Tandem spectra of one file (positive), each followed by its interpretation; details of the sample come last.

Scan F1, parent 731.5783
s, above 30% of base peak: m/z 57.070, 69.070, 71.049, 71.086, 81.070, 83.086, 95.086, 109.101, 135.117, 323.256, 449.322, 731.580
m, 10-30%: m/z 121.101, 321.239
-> Tentative composition C43H80NaO7+. Eluted at 11.2 min.

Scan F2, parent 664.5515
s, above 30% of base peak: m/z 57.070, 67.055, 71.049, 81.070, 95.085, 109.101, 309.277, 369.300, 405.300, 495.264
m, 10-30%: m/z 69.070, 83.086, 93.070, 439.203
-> Main product ions: 369.300 C22H41O4+, 81.070 C6H9+, 71.049 C4H7O+. C40H74NO6+; most likely C40H70O6 as [M+NH4]+. No structure assigned. Likely class: Glycerolipids. Estimated probability 0.96. Eluted at 11.0 min.

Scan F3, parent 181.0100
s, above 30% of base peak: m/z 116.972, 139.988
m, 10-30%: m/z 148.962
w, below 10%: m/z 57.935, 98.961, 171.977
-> Reads as inorganic or metal-containing ion. Estimated probability 0.80. Eluted at 11.0 min.

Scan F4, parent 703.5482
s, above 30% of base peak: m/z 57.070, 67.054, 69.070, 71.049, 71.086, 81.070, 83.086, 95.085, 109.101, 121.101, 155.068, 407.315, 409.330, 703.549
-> Peaks explained: 155.068 C6H12NaO3+, 95.085 C7H11+, 81.070 C6H9+, 69.070 C5H9+. Tentative composition C41H76NaO7+. Eluted at 11.4 min.

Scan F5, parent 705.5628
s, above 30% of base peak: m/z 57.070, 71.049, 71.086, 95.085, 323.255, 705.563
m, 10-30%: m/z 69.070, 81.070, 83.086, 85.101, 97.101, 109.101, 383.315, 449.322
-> Formula candidates: C38H77N2O9+ (100% of fragment height). Low-mass fragments fit 95.085 C7H11+, 81.070 C6H9+, 71.086 C5H11+, 71.049 C4H7O+, 57.070 C4H9+. Eluted at 11.2 min.

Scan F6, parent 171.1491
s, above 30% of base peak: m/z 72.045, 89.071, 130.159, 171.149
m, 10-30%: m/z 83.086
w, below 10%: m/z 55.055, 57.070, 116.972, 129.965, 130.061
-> Main product ions: 89.071 C3H9N2O+, 83.086 C6H11+, 72.045 C3H6NO+. Tentatively 3-Cyclohexyl-1,1-dimethylurea, CN(C)C(=O)NC1CCCCC1 (C9H18N2O, [M+H]+). Estimated probability 0.54. Eluted at 11.3 min.
Candidates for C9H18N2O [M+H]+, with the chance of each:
3-Cyclohexyl-1,1-dimethylurea, CN(C)C(=O)NC1CCCCC1: 54%
other: 46%

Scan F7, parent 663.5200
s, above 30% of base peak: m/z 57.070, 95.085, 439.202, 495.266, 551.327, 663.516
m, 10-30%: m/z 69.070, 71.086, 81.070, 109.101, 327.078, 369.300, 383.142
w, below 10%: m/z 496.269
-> Low-mass fragments fit 109.101 C8H13+, 95.085 C7H11+, 81.070 C6H9+, 69.070 C5H9+, 57.070 C4H9+. Eluted at 11.1 min.

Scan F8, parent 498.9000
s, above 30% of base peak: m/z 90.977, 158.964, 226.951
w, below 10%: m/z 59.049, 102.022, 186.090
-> Likely salt cluster ion: C7H3O10F6Na6+. Estimated probability 0.96. Eluted at 11.1 min.

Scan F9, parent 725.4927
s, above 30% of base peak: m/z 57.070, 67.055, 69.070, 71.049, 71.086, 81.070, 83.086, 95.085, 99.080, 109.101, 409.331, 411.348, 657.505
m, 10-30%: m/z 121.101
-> Formula candidates: C39H69N2O10+ (94% of fragment height). Low-mass fragments fit 109.101 C8H13+, 95.085 C7H11+, 81.070 C6H9+, 71.086 C5H11+, 57.070 C4H9+. Eluted at 11.2 min.

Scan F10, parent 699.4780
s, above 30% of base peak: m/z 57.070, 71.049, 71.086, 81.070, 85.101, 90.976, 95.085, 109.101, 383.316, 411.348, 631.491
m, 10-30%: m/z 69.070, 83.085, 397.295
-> Low-mass fragments fit 95.085 C7H11+, 81.070 C6H9+, 71.086 C5H11+, 71.049 C4H7O+, 57.070 C4H9+. Eluted at 11.2 min.

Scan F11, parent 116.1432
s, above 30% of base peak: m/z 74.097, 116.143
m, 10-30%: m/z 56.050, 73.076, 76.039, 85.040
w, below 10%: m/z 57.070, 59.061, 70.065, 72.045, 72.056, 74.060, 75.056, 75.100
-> Fragments: 74.097 C4H12N+, 57.070 C4H9+. C7H18N+; most likely C7H17N as [M+H]+. No structure assigned. Eluted at 11.1 min.

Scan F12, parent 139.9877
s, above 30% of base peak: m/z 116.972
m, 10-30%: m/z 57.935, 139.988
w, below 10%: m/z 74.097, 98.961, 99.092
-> Likely nickel adduct ion: NiC4H6N2+. Estimated probability 0.60. Eluted at 11.4 min.

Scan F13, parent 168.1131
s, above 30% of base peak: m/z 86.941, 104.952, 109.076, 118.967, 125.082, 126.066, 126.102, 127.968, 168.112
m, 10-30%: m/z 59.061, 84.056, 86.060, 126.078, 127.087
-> Composition C8H14N3O+; not identified further. This ion alone may not settle the call. Eluted at 11.1 min.

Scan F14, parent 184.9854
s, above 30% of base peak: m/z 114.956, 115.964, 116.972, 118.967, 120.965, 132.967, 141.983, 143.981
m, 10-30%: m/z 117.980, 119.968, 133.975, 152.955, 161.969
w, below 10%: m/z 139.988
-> Reads as inorganic or metal-containing ion. Estimated probability 0.80. Eluted at 11.0 min.

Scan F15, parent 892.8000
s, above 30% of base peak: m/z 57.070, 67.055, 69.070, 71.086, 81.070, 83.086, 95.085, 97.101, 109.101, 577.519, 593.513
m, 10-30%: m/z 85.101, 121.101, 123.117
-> Fragment formulas: 95.085 C7H11+, 81.070 C6H9+, 69.070 C5H9+. [M+NH4]+ of C55H102O7; a weak lead is CCCCCC=CCC=CCCCCCCCC(=O)OCC(CO)OC(=O)CCCCCCCC(CCCCCCCCC)OC(=O)CCCCCCCCCCCCCCC or something close to it. Estimated probability 0.51. Eluted at 11.4 min.

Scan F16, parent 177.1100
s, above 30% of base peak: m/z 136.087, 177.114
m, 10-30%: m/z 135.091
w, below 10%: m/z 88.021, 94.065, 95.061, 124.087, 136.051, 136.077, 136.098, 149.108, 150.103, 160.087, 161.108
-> Low-mass fragments fit 124.087 C6H10N3+, 95.061 C5H7N2+, 94.065 C6H8N+. Eluted at 11.2 min.

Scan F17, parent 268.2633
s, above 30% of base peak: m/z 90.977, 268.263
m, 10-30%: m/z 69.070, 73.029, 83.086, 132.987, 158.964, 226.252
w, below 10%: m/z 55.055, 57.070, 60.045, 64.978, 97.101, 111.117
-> Tentative composition C17H34NO+. The call may need more than this one scan. Some main peaks are unassigned, so the spectrum may be mixed. Eluted at 11.1 min.

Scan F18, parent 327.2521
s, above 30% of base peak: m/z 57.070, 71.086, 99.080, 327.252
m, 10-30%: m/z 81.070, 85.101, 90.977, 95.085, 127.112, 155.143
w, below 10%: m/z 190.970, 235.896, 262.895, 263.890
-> Fragment formulas: 155.143 C10H19O+, 99.080 C6H11O+, 95.085 C7H11+, 85.101 C6H13+, 71.086 C5H11+, 57.070 C4H9+. Tentative composition C19H35O4+. Estimated probability 0.84. Eluted at 11.1 min.

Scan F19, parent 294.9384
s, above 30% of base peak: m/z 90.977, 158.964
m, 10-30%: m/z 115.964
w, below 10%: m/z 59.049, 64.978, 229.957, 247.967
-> Reads as inorganic or metal-containing ion. Estimated probability 0.80. Eluted at 11.3 min.

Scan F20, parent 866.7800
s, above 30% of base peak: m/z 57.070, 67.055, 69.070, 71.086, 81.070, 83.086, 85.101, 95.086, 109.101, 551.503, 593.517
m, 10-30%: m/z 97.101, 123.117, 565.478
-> Main product ions: 95.086 C7H11+, 81.070 C6H9+, 71.086 C5H11+. C53H104NO7+; most likely C53H100O7 as [M+NH4]+. No structure assigned. Likely class: Glycerolipids. Estimated probability 0.96. Eluted at 11.4 min.

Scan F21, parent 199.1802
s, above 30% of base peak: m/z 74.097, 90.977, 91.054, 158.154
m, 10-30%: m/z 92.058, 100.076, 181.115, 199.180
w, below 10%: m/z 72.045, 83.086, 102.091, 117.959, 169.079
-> Fragments: 158.154 C9H20NO+, 100.076 C5H10NO+, 91.054 C7H7+, 74.097 C4H12N+. Tentative composition C11H23N2O+. Likely class: Organic carbonic acids and derivatives. Estimated probability 0.61. Eluted at 11.2 min.

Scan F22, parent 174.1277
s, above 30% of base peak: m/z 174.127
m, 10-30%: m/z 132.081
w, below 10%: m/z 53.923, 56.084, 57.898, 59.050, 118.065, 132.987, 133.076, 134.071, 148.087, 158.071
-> Main product ions: 132.081 C9H10N+, 118.065 C8H8N+. Tentatively 2,2,4-Trimethyl-1,2-dihydroquinoline, CC1=CC(C)(C)Nc2ccccc21 (C12H15N, [M+H]+). Estimated probability 0.59. Eluted at 11.2 min.
Candidates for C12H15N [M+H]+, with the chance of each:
2,2,4-Trimethyl-1,2-dihydroquinoline, CC1=CC(C)(C)Nc2ccccc21: 59%
other: 41%

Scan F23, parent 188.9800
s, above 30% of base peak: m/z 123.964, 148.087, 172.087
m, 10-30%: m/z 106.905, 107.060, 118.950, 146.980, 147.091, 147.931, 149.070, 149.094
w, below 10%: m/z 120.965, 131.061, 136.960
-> Not annotated. Eluted at 11.3 min.

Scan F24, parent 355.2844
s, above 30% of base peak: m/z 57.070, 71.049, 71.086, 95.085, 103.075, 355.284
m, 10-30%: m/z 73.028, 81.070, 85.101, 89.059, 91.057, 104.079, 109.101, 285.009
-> Assigned ions: 103.075 C5H11O2+, 95.085 C7H11+, 71.049 C4H7O+, 57.070 C4H9+. Tentative composition C21H39O4+. Eluted at 11.2 min.

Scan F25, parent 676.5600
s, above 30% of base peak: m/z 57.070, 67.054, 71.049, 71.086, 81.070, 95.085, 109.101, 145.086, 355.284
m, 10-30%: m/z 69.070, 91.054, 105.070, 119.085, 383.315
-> Tentative composition C40H76NaO6+. The selected precursor is its M+1 isotope peak. Estimated probability 0.51. Eluted at 11.0 min.

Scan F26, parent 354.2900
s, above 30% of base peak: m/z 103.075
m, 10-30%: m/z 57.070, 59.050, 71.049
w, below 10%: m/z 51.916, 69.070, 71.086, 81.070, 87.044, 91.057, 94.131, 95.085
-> Low-mass fragments fit 103.075 C5H11O2+, 81.070 C6H9+, 71.049 C4H7O+, 59.050 C3H7O+, 57.070 C4H9+. Eluted at 11.3 min.

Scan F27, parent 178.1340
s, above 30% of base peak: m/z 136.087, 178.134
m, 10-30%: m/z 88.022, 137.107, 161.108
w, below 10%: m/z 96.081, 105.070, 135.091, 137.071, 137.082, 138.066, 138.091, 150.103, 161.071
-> Peaks explained: 161.108 C10H13N2+, 137.107 C8H13N2+, 136.087 C7H10N3+. Tentative composition C10H16N3+. Estimated probability 0.78. Eluted at 11.3 min.

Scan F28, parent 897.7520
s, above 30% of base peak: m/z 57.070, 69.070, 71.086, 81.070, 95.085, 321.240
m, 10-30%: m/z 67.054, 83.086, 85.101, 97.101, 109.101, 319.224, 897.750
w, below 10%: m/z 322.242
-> Peaks explained: 321.240 C18H34NaO3+, 95.085 C7H11+, 81.070 C6H9+, 57.070 C4H9+. Tentative composition C55H102NaO7+. Eluted at 11.2 min.

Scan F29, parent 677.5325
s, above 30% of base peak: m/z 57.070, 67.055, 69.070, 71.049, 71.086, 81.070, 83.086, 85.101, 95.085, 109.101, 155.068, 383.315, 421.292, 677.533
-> Fragment formulas: 95.085 C7H11+, 71.086 C5H11+. Tentative composition C39H74NaO7+. Eluted at 11.4 min.

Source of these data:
Species: Escherichia coli
MS platform: Q Exactive
Preparation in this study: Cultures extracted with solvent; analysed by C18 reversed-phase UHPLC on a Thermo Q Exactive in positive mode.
Run details: method: C18 RP-UHPLC positive, Q Exactive
Dataset: cheese cultures - Jan 2018
